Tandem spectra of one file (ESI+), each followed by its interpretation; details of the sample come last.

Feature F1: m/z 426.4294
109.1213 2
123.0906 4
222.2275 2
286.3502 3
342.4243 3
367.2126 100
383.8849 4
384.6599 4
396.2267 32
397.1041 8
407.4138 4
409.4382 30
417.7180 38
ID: Composition C27H56NO2+; not identified further. This scan alone may not settle the call. Some main peaks are unassigned, so the spectrum may be mixed. Retention 61.7 min.

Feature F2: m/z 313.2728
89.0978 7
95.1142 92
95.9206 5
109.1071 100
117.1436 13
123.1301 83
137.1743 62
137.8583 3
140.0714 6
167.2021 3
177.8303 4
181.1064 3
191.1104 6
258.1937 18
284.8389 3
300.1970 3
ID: Ion formula probably C19H37O3+. This scan alone may not settle the call. Some main peaks are unassigned, so the spectrum may be mixed. Retention 61.6 min.

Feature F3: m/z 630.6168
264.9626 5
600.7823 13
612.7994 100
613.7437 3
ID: Composition C42H80NO2+; not identified further. This scan alone may not settle the call. Some main peaks are unassigned, so the spectrum may be mixed. Retention 61.9 min.

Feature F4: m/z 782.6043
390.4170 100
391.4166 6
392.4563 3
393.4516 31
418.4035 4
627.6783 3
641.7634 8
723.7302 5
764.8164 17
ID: Ion formula probably C45H85NO7P+. This scan alone may not settle the call. Some main peaks are unassigned, so the spectrum may be mixed. Retention 61.7 min.

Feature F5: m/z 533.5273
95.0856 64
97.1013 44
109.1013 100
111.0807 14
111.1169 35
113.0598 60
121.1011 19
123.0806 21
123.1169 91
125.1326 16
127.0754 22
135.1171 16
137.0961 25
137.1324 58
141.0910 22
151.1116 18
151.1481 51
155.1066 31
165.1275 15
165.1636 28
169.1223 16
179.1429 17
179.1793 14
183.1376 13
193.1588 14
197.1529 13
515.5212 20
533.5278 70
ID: Likely formula C36H68O2 ([M+H]+, ion C36H69O2+). (p = 0.89). Retention 61.6 min.

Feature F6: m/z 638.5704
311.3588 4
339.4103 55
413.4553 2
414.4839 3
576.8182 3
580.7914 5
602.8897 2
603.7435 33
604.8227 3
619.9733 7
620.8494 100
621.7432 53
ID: Composition C39H76NO5+; not identified further. This scan alone may not settle the call. Some main peaks are unassigned, so the spectrum may be mixed. Retention 62.0 min.

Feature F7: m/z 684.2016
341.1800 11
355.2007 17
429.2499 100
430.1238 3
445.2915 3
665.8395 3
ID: Likely siloxane background ion. This scan alone may not settle the call. (p = 0.93). Retention 61.6 min.

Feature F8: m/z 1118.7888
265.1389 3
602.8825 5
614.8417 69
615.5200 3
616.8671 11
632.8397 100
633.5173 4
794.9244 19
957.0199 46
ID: Composition C60H112NO17+; not identified further. This scan alone may not settle the call. Some main peaks are unassigned, so the spectrum may be mixed. Retention 62.2 min.

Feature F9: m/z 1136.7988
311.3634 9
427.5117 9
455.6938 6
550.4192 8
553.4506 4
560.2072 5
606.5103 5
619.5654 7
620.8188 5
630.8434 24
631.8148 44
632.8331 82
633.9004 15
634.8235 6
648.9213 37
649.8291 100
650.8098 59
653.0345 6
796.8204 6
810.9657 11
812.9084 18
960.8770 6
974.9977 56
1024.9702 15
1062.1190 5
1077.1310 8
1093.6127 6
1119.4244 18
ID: Ion formula probably C60H112NO18+. What was isolated is the M+2 isotope of that ion. Retention 62.0 min.

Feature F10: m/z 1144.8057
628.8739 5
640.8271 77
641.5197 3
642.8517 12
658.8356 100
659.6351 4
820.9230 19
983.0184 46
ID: Ion formula probably C62H114NO17+. This scan alone may not settle the call. Retention 62.1 min.

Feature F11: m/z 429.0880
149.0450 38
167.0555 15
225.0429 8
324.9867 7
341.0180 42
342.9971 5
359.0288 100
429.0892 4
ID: Likely siloxane background ion. (p = 0.95). Retention 61.8 min.

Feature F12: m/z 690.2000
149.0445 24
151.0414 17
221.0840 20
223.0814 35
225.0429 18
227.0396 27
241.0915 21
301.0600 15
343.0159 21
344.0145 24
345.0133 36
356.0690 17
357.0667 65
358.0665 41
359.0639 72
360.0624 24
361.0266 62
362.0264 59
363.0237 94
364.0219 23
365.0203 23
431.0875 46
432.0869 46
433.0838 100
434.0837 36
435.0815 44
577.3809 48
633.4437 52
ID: Formula candidates: C32H36NO16+ (90% of fragment height). Retention 61.7 min.

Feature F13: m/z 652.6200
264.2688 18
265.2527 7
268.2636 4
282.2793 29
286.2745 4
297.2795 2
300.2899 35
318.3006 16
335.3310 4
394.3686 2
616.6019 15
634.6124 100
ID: A weak lead: Cer 41:1;O3, C41H81NO4, [M+H]+. (p = 0.54). Retention 62.1 min.

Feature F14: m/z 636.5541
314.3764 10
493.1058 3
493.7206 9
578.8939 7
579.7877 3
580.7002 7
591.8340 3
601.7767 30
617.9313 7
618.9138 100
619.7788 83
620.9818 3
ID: Ion formula probably C39H74NO5+. This scan alone may not settle the call. Retention 61.6 min.

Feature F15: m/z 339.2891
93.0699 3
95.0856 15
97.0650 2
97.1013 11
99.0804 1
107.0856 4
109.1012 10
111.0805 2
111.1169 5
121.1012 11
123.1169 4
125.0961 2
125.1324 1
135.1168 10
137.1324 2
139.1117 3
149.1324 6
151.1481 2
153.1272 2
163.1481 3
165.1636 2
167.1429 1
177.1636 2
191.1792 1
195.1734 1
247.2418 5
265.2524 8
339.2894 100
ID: Likely formula C21H40O4 ([M+H-H2O]+, ion C21H39O3+). (p = 0.84). Retention 61.8 min.

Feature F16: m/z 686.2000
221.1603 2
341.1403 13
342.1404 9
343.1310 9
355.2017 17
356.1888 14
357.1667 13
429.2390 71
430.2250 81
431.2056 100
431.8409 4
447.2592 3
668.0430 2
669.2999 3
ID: Likely siloxane background ion. This scan alone may not settle the call. (p = 0.93). Retention 61.6 min.

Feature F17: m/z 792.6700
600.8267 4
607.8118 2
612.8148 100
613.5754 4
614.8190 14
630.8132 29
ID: Composition C48H90NO7+; not identified further. This scan alone may not settle the call. Some main peaks are unassigned, so the spectrum may be mixed. Retention 61.8 min.

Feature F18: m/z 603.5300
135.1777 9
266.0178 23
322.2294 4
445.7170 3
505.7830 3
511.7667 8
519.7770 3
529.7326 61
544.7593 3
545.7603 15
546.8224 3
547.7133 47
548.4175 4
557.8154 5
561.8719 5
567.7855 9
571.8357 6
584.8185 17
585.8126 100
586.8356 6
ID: Ion formula probably C39H71O4+. This scan alone may not settle the call. Retention 62.0 min.

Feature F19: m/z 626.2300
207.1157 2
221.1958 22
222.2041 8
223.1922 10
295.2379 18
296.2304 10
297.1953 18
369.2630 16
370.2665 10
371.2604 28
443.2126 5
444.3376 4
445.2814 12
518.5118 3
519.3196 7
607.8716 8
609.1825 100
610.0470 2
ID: Likely siloxane background ion. This scan alone may not settle the call. (p = 0.93). Retention 62.1 min.

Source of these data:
Organism: Homo sapiens
MS platform: LTQ Orbitrap Velos
Method: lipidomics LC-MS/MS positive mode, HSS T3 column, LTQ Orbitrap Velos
Time: 36 h
Treatment: icMERS-CoV infection
Material: primary human airway epithelial cells
Title: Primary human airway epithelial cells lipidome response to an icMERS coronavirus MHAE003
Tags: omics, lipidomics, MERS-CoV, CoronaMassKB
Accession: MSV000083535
